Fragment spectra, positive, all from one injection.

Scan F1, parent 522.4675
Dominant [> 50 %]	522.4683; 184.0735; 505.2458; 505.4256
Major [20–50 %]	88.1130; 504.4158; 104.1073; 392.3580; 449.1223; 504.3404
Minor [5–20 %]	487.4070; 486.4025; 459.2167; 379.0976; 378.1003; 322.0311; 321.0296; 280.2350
Low-mass fragments fit 104.1073 C5H14NO+, 88.1130 C5H14N+. Possible markers: 104.1073 (choline). RT 157 s.

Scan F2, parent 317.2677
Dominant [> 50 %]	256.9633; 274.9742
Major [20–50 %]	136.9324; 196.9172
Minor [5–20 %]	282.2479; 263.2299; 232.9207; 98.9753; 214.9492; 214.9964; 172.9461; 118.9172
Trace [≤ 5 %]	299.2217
C18H37O4+; most likely C18H36O4 as [M+H]+. No structure assigned. Much of the strong signal is not assigned to this ion. RT 182 s.

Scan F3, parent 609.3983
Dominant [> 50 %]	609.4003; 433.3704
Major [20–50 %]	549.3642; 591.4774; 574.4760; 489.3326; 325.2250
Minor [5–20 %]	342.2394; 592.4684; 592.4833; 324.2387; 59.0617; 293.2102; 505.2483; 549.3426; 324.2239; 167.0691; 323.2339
Mass differences fit C6H8O6 to 433.3704. RT 189 s.

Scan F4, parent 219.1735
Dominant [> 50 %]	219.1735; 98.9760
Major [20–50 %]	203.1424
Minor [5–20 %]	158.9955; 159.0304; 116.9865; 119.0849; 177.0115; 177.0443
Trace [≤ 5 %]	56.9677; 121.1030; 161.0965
Tentative composition C15H23O+. The call may need more than this one scan. Much of the strong signal is not assigned to this ion. RT 197 s.

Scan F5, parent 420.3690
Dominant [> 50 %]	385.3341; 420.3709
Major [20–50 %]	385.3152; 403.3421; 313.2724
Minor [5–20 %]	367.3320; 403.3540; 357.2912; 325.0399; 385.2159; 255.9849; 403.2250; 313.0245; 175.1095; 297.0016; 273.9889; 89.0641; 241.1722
Mass differences fit NH3 to 403.3421, H2O + NH3 to 385.3341. RT 203 s.

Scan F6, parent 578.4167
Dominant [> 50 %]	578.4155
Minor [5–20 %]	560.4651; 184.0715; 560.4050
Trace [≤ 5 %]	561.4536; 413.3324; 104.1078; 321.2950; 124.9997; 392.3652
Tentative composition C30H61NO7P+. A better scan would help confirm this. RT 208 s.

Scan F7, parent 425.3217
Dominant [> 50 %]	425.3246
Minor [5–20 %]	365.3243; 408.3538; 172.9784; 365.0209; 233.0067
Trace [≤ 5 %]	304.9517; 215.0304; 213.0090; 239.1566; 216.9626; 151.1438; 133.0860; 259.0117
Tentative composition C23H46NaO5+. Another ion of the same compound would help confirm this. RT 211 s.

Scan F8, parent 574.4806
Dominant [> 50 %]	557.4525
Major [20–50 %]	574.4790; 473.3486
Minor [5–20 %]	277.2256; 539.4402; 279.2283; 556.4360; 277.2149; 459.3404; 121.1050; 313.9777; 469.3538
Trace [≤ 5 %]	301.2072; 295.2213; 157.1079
Tentative composition C36H64NO4+. A better scan would help confirm this. RT 212 s.

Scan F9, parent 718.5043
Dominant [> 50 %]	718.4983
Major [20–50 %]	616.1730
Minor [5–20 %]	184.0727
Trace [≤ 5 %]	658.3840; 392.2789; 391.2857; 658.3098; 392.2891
Tentative composition C38H73NO9P+. A better scan would help confirm this. RT 217 s.

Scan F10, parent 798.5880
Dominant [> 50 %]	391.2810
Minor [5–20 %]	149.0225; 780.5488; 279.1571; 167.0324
Tentative composition C45H83NO8P+. What was isolated is the M+2 isotope of that ion. RT 217 s.

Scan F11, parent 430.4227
Dominant [> 50 %]	395.3871 [C26H51O2+ loss of H2O + NH3]
Major [20–50 %]	377.3788 [C26H49O+ loss of 2 H2O + NH3]; 359.3633; 339.3151
Minor [5–20 %]	430.4257 [C26H56NO3+ (precursor)]; 413.3697; 88.1104; 135.1139; 333.2974; 241.2154; 57.0720; 71.0855 [C5H11+]; 223.2017; 395.3581; 199.1637; 219.2067
Trace [≤ 5 %]	413.3181; 99.0499
C26H56NO3+; most likely C26H52O3 as [M+NH4]+. No structure assigned. A better scan would help confirm this. Estimated probability 0.72. RT 226 s.
Chance of each structure for C26H52O3 [M+NH4]+: 0.03 16-hydroxyhexacosanoic acid, CCCCCCCCCCC(O)CCCCCCCCCCCCCCC(=O)O; 0.03 17-hydroxyhexacosanoic acid, CCCCCCCCCC(O)CCCCCCCCCCCCCCCC(=O)O; 0.03 15-hydroxyhexacosanoic acid, CCCCCCCCCCCC(O)CCCCCCCCCCCCCC(=O)O; 0.03 14-hydroxyhexacosanoic acid, CCCCCCCCCCCCC(O)CCCCCCCCCCCCC(=O)O; 0.03 20-hydroxyhexacosanoic acid, CCCCCCC(O)CCCCCCCCCCCCCCCCCCC(=O)O; 0.85 something else

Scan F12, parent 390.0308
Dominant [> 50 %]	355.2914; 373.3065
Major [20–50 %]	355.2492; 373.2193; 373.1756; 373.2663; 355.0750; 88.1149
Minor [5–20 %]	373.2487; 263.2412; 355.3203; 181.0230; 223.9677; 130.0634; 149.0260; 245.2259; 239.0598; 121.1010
Low-mass fragments fit 121.1010 C9H13+. RT 232 s.

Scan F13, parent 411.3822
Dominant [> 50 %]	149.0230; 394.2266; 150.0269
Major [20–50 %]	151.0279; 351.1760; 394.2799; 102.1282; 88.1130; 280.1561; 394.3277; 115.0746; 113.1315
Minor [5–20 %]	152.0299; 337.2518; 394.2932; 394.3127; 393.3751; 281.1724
Tentative composition C26H51O3+. RT 236 s.

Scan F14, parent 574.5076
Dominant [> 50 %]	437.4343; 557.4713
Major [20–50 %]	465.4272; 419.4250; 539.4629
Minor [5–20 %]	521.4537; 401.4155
C33H68NO6+; most likely C33H64O6 as [M+NH4]+. No structure assigned. RT 250 s.

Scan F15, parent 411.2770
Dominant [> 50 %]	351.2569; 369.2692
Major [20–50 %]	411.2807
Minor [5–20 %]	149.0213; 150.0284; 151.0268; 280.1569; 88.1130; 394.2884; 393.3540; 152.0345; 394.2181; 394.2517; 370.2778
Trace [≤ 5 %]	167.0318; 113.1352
Mass differences fit C2H2O to 369.2692, C2H4O2 to 351.2569. Low-mass fragments fit 88.1130 C5H14N+. RT 256 s.

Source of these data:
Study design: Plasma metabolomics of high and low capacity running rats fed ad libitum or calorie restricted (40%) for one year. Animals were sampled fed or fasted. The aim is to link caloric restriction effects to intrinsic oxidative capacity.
Method: reversed phase LC-QTOF
Run type: pooled QC
Project: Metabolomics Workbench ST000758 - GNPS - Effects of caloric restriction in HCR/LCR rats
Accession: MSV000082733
